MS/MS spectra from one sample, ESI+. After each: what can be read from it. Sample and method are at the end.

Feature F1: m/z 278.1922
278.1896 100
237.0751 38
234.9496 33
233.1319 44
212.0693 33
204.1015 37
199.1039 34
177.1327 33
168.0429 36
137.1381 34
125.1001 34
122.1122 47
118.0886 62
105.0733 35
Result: Best ion formula, uncertain: C20H24N+. A better scan would help confirm this. Some main peaks are unassigned, so the spectrum may be mixed. Elutes at 69 s.

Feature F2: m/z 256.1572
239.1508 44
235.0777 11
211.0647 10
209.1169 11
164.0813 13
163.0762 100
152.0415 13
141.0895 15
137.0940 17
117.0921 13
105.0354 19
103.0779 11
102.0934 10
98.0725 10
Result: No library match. No formula scored well. Elutes at 78 s.

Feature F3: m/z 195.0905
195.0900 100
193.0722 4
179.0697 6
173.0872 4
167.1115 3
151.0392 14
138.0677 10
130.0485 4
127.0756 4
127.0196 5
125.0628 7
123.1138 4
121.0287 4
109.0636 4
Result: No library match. No formula scored well. By mass alone: 127.0756 C7H11O2+. Elutes at 124 s.

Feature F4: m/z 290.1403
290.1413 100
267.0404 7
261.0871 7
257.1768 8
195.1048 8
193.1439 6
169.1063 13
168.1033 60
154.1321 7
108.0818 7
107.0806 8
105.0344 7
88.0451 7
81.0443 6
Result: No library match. No formula scored well. By mass alone: 81.0443 C4H5N2+. Elutes at 147 s.

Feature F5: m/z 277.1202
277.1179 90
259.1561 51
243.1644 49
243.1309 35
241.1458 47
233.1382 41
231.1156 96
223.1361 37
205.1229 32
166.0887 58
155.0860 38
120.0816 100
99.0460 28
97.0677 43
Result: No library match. No formula scored well. Mass differences fit H2S to 243.1309. Elutes at 152 s.

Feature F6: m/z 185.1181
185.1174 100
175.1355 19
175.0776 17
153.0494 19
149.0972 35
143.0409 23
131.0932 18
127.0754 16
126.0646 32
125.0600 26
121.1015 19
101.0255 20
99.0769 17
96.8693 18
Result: Best ion formula, uncertain: C10H17O3+. Some main peaks are unassigned, so the spectrum may be mixed. Elutes at 175 s.

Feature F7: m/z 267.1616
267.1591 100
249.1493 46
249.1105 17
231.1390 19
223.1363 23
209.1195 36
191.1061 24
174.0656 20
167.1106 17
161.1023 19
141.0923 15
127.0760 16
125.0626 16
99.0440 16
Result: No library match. No formula scored well. Mass differences fit H2O to 249.1493, 2 H2O to 231.1390. Elutes at 191 s.

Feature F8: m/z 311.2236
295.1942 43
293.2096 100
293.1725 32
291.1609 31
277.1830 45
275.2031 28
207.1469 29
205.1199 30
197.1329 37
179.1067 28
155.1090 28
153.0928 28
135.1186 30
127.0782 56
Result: Best ion formula, uncertain: C18H31O4+. A better scan would help confirm this. Some main peaks are unassigned, so the spectrum may be mixed. Elutes at 203 s.

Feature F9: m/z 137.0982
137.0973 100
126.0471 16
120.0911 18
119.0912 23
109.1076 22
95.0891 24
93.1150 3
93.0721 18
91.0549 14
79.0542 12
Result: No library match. No formula scored well. Mass differences fit C2H6O to 91.0549. Elutes at 213 s.

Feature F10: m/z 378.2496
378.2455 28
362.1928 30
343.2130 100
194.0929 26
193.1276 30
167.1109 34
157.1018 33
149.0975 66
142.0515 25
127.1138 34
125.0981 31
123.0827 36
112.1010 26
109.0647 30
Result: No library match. No formula scored well. By mass alone: 109.0647 C7H9O+. Elutes at 218 s.

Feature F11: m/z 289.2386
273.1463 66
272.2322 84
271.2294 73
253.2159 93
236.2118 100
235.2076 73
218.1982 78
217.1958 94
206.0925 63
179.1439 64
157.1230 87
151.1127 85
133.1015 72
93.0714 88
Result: Best ion formula, uncertain: C16H33O4+. Some main peaks are unassigned, so the spectrum may be mixed. Elutes at 267 s.

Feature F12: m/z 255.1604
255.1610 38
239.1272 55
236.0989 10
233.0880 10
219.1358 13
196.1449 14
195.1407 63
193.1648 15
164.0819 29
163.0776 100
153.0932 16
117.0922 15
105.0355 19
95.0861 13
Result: Best ion formula, uncertain: C14H23O4+. A better scan would help confirm this. Some main peaks are unassigned, so the spectrum may be mixed. Elutes at 268 s.

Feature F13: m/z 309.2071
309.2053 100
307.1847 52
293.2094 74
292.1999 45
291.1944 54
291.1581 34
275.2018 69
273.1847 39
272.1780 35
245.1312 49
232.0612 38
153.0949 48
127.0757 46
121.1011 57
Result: Best ion formula, uncertain: C18H29O4+. Some main peaks are unassigned, so the spectrum may be mixed. Elutes at 277 s.

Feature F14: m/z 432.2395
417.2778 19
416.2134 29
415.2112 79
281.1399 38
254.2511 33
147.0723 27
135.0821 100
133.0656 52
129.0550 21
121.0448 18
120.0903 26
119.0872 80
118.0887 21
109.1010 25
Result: Best ion formula, uncertain: C24H34NO6+. Some main peaks are unassigned, so the spectrum may be mixed. Elutes at 313 s.

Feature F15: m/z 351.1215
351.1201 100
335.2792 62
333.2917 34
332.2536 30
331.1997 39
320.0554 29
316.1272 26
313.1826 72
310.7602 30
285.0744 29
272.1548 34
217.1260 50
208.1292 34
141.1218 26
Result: Best ion formula, uncertain: C19H20NaO5+. This ion alone may not settle the call. Some main peaks are unassigned, so the spectrum may be mixed. Elutes at 346 s.

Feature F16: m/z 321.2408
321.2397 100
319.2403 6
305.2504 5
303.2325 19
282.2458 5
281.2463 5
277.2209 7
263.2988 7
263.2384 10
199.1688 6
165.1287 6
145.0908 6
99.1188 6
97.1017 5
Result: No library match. No formula scored well. By mass alone: 97.1017 C7H13+. Elutes at 374 s.

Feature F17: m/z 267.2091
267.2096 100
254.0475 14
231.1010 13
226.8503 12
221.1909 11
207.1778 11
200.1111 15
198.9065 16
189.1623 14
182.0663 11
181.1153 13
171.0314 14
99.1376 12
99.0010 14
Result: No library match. No formula scored well. Mass differences fit C6H6 to 189.1623. Elutes at 568 s.

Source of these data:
Species: Homo sapiens
Instrument: maXis
Preparation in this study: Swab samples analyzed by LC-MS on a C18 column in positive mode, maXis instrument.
Method: C18 column, positive mode, maXis
Material: skin swab, foot
Data set: Surferbiome London
